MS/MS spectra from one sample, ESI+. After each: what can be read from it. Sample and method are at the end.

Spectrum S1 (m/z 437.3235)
437.324 : 100 "C24H46NaO5+ (precursor)"
98.984 : 52
435.309 : 7
310.325 : 4
102.068 : 3
421.517 : 3
257.054 : 3
177.144 : 3
219.210 : 3 "C16H27+"
377.262 : 3
222.149 : 3
214.152 : 3
435.221 : 3
80.971 : 2
152.154 : 2
348.226 : 2
267.178 : 2
259.957 : 2
ID: Ion formula probably C24H46NaO5+. This ion alone may not settle the call. Confidence 0.68. Retention time: 7.7 min.

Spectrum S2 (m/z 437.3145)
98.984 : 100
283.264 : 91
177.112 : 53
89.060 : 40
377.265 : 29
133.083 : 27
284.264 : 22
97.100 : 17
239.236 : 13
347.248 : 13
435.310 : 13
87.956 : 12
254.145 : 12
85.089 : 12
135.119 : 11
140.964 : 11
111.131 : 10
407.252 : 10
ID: Small ions: 97.100 C7H13+, 89.060 C4H9O2+. Retention time: 7.4 min.

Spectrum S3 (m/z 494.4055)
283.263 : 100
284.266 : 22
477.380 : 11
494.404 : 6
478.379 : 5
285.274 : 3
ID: The ion is C26H56NO7+. Much of the strong signal is not assigned to this ion. Retention time: 7.6 min.

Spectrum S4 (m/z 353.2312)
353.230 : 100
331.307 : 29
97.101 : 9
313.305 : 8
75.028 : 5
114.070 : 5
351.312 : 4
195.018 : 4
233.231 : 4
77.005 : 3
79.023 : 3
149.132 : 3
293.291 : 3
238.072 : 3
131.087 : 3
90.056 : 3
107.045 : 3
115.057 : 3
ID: Ion formula probably C18H34NaO5+. This ion alone may not settle the call. Retention time: 7.2 min.

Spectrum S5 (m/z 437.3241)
437.324 : 100 "C24H46NaO5+ (precursor)"
98.984 : 47
223.214 : 3
261.272 : 3
133.083 : 3
143.086 : 3 "C11H11+"
217.160 : 3
357.123 : 3
95.086 : 2 "C7H11+"
435.328 : 2
435.268 : 2
399.356 : 2
314.153 : 2
267.168 : 2
375.282 : 2
89.061 : 2
ID: Ion formula probably C24H46NaO5+. This ion alone may not settle the call. Confidence 0.66. Retention time: 7.7 min.

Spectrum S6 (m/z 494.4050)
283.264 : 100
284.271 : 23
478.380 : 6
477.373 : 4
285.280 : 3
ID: The ion is C26H56NO7+. Much of the strong signal is not assigned to this ion. Retention time: 7.6 min.

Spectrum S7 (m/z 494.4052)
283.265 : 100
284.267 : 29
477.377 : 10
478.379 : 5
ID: The ion is C26H56NO7+. Much of the strong signal is not assigned to this ion. Retention time: 7.6 min.

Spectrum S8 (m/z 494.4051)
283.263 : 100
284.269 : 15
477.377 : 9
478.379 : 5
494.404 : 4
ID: The ion is C26H56NO7+. Much of the strong signal is not assigned to this ion. Retention time: 7.6 min.

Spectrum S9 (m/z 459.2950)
459.294 : 100 "C24H43O8+ (precursor)"
283.264 : 48 "C18H35O2+"
89.061 : 20
177.115 : 17
133.087 : 14
284.269 : 12
457.346 : 7
85.101 : 5 "C6H13+"
155.104 : 5
457.300 : 4
87.044 : 4 "C4H7O2+"
188.110 : 3
179.141 : 3
239.237 : 3 "C16H31O+"
310.309 : 3
259.207 : 3
123.117 : 2 "C9H15+"
457.193 : 2
ID: Ion formula probably C24H43O8+. A better scan would help confirm this. Confidence 0.80. Retention time: 7.4 min.

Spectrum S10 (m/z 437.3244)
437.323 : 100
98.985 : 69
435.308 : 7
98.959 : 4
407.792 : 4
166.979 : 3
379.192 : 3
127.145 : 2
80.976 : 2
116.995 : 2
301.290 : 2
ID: Ion formula probably C24H46NaO5+. This ion alone may not settle the call. Retention time: 7.8 min.

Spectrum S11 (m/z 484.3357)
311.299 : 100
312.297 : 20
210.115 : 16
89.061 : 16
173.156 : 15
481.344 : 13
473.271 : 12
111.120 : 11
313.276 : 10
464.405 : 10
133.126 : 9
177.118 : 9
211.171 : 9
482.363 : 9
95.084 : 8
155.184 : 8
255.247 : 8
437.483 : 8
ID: Unassigned. Retention time: 7.9 min.

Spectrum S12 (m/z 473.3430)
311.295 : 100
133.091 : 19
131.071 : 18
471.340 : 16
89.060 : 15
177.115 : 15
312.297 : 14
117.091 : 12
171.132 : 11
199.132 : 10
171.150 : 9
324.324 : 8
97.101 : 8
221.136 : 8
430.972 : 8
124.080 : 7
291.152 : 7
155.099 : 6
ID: Small ions: 171.150 C9H19N2O+, 131.071 C6H11O3+, 117.091 C6H13O2+, 97.101 C7H13+, 89.060 C4H9O2+. Retention time: 7.9 min.

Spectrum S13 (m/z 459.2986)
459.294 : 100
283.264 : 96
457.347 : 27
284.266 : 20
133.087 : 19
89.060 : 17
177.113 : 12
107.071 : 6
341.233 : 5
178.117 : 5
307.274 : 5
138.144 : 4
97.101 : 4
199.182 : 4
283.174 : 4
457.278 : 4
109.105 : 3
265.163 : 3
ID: Precursor loses C6H8O6 to 283.264. Small ions: 107.071 C4H11O3+, 89.060 C4H9O2+. Retention time: 7.4 min.

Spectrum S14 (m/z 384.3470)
338.341 : 100 "C22H44NO+ (loss of CH2O2)"
339.345 : 16
321.309 : 12
123.116 : 11 "C9H15+"
340.349 : 9
109.103 : 8
254.245 : 8
97.101 : 7 "C7H13+"
382.430 : 6
185.172 : 6
303.305 : 6 "C22H39+ (loss of CH7NO3)"
382.338 : 6
111.117 : 5 "C8H15+"
295.238 : 5
382.290 : 5
167.184 : 5
323.166 : 5
365.207 : 5
ID: C23H46NO3+; most likely C23H45NO3 as [M+H]+. No structure assigned. Confidence 0.85. Retention time: 7.7 min.

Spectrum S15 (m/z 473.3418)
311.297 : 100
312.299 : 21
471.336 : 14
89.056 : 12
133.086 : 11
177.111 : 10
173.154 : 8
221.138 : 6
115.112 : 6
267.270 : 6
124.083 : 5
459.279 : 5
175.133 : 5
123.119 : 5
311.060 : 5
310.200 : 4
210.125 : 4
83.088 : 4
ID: Small ions: 173.154 C10H21O2+, 115.112 C7H15O+. Retention time: 7.9 min.

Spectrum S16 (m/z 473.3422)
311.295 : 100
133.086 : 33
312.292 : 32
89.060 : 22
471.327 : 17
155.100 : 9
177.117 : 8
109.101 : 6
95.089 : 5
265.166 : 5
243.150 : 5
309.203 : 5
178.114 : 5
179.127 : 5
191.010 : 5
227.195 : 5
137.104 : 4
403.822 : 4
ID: Small ions: 109.101 C8H13+, 89.060 C4H9O2+. Retention time: 7.9 min.

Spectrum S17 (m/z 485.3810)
485.382 : 100 "C28H53O6+ (precursor)"
311.294 : 32 "C20H39O2+"
312.299 : 7
89.060 : 3
81.034 : 3 "C5H5O+"
95.082 : 3
166.095 : 2
483.540 : 2
232.280 : 2
462.286 : 2
173.153 : 2 "C10H21O2+"
221.147 : 2
185.136 : 2
210.090 : 1
188.107 : 1
81.073 : 1
153.146 : 1
177.114 : 1
ID: Ion formula probably C28H53O6+. A better scan would help confirm this. Confidence 0.78. Retention time: 7.9 min.
Structure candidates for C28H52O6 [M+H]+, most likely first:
- C=C(C)C(=O)OCCOCCOCCOC(=O)CCCCCCCCCCCCCCCCC (20%)
- none of these (80%)

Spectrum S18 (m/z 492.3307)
283.263 : 100 "C18H35O2+"
171.137 : 21 "C10H19O2+"
133.084 : 18
89.060 : 13
284.270 : 12
95.086 : 7 "C7H11+"
255.230 : 7 "C16H31O2+"
231.834 : 7
221.227 : 7
166.091 : 6
281.248 : 5 "C18H33O2+"
421.250 : 5
239.231 : 5
81.068 : 5
282.960 : 5
109.101 : 5 "C8H13+"
177.166 : 5
399.245 : 5
ID: Ion formula probably C28H46NO6+. A better scan would help confirm this. Confidence 0.76. Retention time: 7.3 min.

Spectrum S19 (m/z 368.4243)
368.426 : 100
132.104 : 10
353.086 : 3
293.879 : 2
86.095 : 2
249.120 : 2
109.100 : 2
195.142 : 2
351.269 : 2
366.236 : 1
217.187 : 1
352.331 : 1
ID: Ion formula probably C25H54N+. Retention time: 7.5 min.

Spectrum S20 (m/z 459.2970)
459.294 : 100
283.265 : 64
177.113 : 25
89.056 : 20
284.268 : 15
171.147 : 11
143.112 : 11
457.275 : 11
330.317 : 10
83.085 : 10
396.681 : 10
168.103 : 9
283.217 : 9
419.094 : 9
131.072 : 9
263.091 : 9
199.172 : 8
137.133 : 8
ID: Ion formula probably C24H43O8+. A better scan would help confirm this. Retention time: 7.4 min.

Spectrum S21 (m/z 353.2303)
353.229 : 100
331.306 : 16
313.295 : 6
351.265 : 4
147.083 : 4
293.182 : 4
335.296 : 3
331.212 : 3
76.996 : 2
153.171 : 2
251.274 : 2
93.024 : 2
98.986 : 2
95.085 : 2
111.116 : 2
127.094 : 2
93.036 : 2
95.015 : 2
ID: Ion formula probably C18H34NaO5+. This ion alone may not settle the call. Retention time: 7.2 min.

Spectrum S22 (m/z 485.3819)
485.384 : 100 "C28H53O6+ (precursor)"
311.295 : 33 "C20H39O2+"
312.298 : 16
267.267 : 4 "C18H35O+"
481.271 : 4
219.100 : 3
232.135 : 3
377.212 : 3
329.341 : 3 "C21H45O2+"
455.299 : 3
349.215 : 3
173.151 : 3
215.144 : 2
191.190 : 2
307.151 : 2
81.069 : 2
85.102 : 2
365.753 : 2
ID: Ion formula probably C28H53O6+. A better scan would help confirm this. Confidence 0.78. Retention time: 7.9 min.
Structure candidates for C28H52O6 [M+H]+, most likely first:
- C=C(C)C(=O)OCCOCCOCCOC(=O)CCCCCCCCCCCCCCCCC (20%)
- none of these (80%)

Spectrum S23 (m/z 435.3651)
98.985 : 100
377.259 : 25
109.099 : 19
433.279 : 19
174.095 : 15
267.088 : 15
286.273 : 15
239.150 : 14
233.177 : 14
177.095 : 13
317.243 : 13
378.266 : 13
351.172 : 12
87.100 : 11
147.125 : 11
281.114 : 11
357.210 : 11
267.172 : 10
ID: Ion formula probably C24H51O6+. A better scan would help confirm this. Much of the strong signal is not assigned to this ion. Retention time: 7.3 min.

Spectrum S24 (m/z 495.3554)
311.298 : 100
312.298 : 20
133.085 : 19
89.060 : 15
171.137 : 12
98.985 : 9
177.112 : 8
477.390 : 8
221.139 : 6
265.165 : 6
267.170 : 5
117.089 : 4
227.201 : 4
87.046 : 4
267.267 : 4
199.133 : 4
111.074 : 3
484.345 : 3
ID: Ion formula probably C24H52N2O6P+. A better scan would help confirm this. Retention time: 7.9 min.

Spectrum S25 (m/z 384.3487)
338.341 : 100 "C22H44NO+ (loss of CH2O2)"
339.348 : 18
125.096 : 14 "C8H13O+"
83.086 : 13
86.063 : 11
97.015 : 10
85.104 : 9
95.088 : 9
128.111 : 9
304.299 : 7 "C21H38N+ (loss of C2H8O3)"
244.103 : 7
339.260 : 7
135.117 : 7 "C10H15+"
99.114 : 6
109.062 : 6
81.070 : 6 "C6H9+"
109.100 : 6 "C8H13+"
132.099 : 6
ID: Ion formula probably C23H46NO3+. Confidence 0.72. Retention time: 7.7 min.

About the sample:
Organism or sample type: Homo sapiens
MS platform: maXis
Study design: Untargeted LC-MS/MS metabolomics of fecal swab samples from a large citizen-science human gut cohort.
Run details: clinical group: unhealthy (not otherwise specified); extract: 90% ethanol, resuspended in 50% methanol; material: feces
Dataset: AmericanGut3K dataset
